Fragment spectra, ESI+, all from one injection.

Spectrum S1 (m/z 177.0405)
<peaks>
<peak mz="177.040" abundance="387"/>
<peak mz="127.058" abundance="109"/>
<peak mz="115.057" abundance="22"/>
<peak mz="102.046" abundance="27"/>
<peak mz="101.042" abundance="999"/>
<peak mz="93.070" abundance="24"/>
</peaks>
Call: Formula candidates: C7H13OS2+ (87% of fragment height). If C7H13OS2+: assigned ions: 127.058 C7H11S+, 101.042 C5H9S+. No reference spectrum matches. RT 1.4 min.

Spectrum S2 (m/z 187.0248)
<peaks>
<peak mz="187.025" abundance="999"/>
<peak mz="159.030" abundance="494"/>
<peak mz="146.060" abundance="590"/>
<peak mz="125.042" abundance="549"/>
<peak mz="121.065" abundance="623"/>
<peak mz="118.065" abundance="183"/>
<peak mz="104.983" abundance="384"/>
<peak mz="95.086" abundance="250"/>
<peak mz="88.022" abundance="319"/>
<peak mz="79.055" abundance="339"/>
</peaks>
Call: Tentative composition C8H11OS2+. Estimated probability 0.58. RT 1.5 min.
Peak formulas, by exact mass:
79.055: C6H7+
95.086: C7H11+ (COS2 lost)
104.983: C3H5S2+ (C5H6O lost)
121.065: C8H9O+ (H2S2 lost)
125.042: C7H9S+ (CH2OS lost)
159.030: C7H11S2+ (CO lost)
187.025: precursor

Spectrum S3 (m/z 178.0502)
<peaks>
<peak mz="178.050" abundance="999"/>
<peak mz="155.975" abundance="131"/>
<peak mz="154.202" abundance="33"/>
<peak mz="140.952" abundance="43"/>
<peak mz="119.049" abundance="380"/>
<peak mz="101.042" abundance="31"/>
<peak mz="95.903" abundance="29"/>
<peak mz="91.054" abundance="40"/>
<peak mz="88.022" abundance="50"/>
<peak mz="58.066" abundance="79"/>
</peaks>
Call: Tentative composition C9H8NO3+. Another ion of the same compound would help confirm this. Estimated probability 0.86. RT 1.9 min.
Peak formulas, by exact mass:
91.054: C7H7+ (C2HNO3 lost)
119.049: C8H7O+ (CHNO2 lost)
178.050: precursor

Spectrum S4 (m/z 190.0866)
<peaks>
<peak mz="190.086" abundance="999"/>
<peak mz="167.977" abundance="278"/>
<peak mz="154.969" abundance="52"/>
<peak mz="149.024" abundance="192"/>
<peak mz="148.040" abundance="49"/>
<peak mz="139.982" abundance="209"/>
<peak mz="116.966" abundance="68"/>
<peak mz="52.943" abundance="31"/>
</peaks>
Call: Likely inorganic or metal-containing ion. Estimated probability 0.80. RT 2.3 min.

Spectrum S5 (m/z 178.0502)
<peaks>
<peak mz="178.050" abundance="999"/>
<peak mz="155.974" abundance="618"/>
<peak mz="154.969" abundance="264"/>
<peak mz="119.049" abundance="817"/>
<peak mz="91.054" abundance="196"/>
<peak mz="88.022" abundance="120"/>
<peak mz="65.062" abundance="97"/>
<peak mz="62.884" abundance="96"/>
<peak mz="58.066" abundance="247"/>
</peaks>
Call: No confident formula. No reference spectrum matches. RT 2.4 min.

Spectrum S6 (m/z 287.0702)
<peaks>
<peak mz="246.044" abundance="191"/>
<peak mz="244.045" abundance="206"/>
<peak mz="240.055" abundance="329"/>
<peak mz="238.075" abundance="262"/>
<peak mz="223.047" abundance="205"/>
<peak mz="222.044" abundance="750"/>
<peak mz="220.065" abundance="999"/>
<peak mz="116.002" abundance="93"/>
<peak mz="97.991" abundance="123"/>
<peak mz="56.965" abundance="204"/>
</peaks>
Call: Likely calcium adduct ion: CaC13H15N2O3+. Estimated probability 0.54. RT 2.7 min.

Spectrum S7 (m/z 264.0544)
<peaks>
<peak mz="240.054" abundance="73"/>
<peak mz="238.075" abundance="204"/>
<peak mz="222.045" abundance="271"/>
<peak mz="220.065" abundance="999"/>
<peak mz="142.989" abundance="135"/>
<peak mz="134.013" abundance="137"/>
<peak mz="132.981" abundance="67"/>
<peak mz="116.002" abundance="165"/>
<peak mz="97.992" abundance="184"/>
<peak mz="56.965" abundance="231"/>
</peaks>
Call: Losses from the precursor: C2H2O to 222.045, CO2 to 220.065. No confident formula. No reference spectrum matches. RT 2.7 min.

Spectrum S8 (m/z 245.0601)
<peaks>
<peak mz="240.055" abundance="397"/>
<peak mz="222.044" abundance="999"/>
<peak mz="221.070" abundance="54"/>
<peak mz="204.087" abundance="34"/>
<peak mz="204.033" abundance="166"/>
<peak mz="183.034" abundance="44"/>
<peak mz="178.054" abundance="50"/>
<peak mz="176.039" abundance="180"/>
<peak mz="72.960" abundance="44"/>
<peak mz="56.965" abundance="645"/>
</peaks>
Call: Likely calcium adduct ion: CaC11H13N2O2+. Estimated probability 0.53. RT 2.7 min.

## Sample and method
Instrument: Q Exactive
Method: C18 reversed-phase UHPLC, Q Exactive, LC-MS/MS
Material: Sigma chemical standard mixture
Run type: standard
Project: ONR - Primary - Standards
Keywords: metabolomics, ONR, SEED, Standards
MassIVE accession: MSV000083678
